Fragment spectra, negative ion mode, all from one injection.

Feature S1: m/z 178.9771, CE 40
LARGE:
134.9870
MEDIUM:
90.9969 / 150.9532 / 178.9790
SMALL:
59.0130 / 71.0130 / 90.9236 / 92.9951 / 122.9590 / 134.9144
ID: Precursor loses CO2 to 134.9870. Elutes at 1.1 min.

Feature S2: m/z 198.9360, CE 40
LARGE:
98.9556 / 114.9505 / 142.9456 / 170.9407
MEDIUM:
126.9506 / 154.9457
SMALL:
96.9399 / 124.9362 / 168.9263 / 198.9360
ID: Reads as inorganic or metal-containing ion. Confidence 0.80. Elutes at 1.1 min.

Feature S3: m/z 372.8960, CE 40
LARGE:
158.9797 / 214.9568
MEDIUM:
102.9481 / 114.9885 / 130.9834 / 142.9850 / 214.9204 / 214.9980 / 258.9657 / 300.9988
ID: Reads as inorganic or metal-containing ion. Confidence 0.65. Elutes at 1.1 min.

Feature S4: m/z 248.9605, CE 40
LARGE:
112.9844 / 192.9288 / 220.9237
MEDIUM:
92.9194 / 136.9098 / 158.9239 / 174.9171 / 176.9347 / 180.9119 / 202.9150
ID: Reads as inorganic or metal-containing ion. Confidence 0.80. The spectrum may be mixed. Elutes at 1.1 min.

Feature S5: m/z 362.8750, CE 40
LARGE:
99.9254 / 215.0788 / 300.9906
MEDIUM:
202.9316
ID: Reads as inorganic or metal-containing ion. A better scan would help confirm this. Confidence 0.78. Elutes at 1.0 min.

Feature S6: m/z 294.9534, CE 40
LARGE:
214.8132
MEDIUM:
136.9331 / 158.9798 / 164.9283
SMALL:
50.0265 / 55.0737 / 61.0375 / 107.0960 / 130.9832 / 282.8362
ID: Reads as inorganic or metal-containing ion. Confidence 0.65. The spectrum may be mixed. Elutes at 1.0 min.

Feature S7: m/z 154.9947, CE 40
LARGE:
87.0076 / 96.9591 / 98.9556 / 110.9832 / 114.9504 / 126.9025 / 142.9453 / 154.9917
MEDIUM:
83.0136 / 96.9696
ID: Unassigned. The spectrum may be mixed. Elutes at 1.0 min.

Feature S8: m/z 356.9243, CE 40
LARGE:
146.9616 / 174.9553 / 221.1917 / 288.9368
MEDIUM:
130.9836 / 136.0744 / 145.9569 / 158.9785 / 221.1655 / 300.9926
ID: Reads as inorganic or metal-containing ion. Confidence 0.80. Elutes at 1.1 min.

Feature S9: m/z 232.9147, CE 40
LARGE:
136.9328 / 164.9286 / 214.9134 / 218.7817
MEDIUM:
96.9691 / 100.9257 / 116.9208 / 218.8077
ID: Reads as inorganic or metal-containing ion. Confidence 0.80. The spectrum may be mixed. Elutes at 1.0 min.

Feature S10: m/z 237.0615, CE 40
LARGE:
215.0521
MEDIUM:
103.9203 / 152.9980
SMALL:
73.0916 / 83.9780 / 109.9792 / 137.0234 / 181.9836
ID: Tentative composition C8H13O8-. Some main peaks are unassigned, so the spectrum may be mixed. The spectrum may be mixed. Elutes at 1.0 min.

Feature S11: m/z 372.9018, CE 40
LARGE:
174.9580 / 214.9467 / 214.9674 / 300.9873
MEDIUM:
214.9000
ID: Reads as inorganic or metal-containing ion. Confidence 0.80. Elutes at 1.0 min.

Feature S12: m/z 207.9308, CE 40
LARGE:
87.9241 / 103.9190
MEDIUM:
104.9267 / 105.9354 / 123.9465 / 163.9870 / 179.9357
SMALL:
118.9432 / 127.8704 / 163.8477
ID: Reads as inorganic or metal-containing ion. Confidence 0.80. Elutes at 1.0 min.

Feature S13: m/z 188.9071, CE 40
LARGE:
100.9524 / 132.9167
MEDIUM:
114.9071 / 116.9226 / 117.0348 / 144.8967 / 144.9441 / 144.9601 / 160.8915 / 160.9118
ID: Reads as inorganic or metal-containing ion. Confidence 0.80. The spectrum may be mixed. Elutes at 1.1 min.

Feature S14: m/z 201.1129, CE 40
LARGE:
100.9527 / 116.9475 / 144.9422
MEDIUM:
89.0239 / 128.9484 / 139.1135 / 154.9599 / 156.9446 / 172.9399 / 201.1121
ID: Reads as inorganic or metal-containing ion. Confidence 0.80. The spectrum may be mixed. Elutes at 1.0 min.

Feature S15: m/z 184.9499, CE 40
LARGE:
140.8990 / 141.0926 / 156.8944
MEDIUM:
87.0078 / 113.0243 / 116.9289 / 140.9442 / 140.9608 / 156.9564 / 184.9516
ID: Reads as inorganic or metal-containing ion. Confidence 0.80. The spectrum may be mixed. Elutes at 1.1 min.

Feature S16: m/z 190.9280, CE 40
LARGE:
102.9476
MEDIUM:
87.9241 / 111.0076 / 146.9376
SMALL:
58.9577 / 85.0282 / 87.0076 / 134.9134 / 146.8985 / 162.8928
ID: Reads as inorganic or metal-containing ion. Confidence 0.80. Elutes at 1.1 min.

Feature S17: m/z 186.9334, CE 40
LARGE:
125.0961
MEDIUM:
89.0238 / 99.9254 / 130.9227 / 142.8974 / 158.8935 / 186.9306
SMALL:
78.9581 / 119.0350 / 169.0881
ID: Reads as inorganic or metal-containing ion. Confidence 0.80. The spectrum may be mixed. Elutes at 1.0 min.

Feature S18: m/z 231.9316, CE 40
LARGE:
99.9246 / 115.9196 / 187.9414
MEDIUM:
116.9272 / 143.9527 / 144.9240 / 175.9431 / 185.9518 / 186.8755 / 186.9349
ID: Reads as inorganic or metal-containing ion. Confidence 0.80. Elutes at 1.1 min.

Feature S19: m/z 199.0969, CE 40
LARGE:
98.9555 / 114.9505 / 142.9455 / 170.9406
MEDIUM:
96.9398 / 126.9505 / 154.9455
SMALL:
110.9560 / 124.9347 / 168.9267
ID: Tentative composition C10H15O4-. Some main peaks are unassigned, so the spectrum may be mixed. The spectrum may be mixed. Elutes at 1.1 min.

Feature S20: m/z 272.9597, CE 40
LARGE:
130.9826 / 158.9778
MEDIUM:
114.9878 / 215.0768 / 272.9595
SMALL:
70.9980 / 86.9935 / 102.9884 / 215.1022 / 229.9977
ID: Reads as inorganic or metal-containing ion. Confidence 0.80. Elutes at 1.1 min.

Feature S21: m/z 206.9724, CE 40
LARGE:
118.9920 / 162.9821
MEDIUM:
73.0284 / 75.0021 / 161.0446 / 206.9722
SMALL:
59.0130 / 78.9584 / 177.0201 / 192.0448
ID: Precursor loses CO2 to 162.9821. The spectrum may be mixed. Elutes at 1.1 min.

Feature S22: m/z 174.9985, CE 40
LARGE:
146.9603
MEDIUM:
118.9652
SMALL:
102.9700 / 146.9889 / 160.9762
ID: Reads as inorganic or metal-containing ion. Confidence 0.80. The spectrum may be mixed. Elutes at 1.1 min.

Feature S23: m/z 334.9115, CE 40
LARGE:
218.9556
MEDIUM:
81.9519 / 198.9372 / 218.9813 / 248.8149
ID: Reads as inorganic or metal-containing ion. Confidence 0.65. Elutes at 1.0 min.

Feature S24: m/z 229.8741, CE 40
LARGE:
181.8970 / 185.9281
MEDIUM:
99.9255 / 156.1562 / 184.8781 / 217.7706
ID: Reads as inorganic or metal-containing ion. Confidence 0.80. The spectrum may be mixed. Elutes at 0.9 min.

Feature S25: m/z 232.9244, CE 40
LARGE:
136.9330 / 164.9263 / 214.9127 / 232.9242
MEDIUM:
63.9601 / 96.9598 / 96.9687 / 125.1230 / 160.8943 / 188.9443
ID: Reads as inorganic or metal-containing ion. Confidence 0.80. The spectrum may be mixed. Elutes at 1.0 min.

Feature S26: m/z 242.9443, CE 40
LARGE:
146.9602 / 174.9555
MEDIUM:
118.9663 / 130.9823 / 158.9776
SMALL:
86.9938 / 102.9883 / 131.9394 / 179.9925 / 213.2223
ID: Reads as inorganic or metal-containing ion. Confidence 0.80. Elutes at 1.1 min.

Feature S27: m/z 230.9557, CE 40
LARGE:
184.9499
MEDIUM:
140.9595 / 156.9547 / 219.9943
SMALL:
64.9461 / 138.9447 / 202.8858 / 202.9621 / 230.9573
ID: Reads as inorganic or metal-containing ion. Confidence 0.80. Elutes at 1.0 min.

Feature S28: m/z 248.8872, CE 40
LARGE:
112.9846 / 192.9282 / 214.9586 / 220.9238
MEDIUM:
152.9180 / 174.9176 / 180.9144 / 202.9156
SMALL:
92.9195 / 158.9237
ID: Reads as inorganic or metal-containing ion. Confidence 0.80. The spectrum may be mixed. Elutes at 1.0 min.

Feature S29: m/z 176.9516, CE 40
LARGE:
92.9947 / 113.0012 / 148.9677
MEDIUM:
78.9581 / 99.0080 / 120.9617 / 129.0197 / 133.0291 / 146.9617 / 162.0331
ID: Unknown. The spectrum may be mixed. Elutes at 1.1 min.

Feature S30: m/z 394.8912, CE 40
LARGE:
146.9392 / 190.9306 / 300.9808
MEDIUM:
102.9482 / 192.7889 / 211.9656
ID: Reads as inorganic or metal-containing ion. Confidence 0.80. Elutes at 1.0 min.

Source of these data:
Organism: Triticum aestivum
Instrument: Thermo Q Exactive HF-X Orbitrap
Run details: extract: 80% methanol; method: negative polarity, C18; material: grain; strain: Zhoumai 22; chromatography: Reversed phase; Thermo Hypersil GOLD C18 (100 x 2.1mm, 1.9um); cultivar: ZM22
Data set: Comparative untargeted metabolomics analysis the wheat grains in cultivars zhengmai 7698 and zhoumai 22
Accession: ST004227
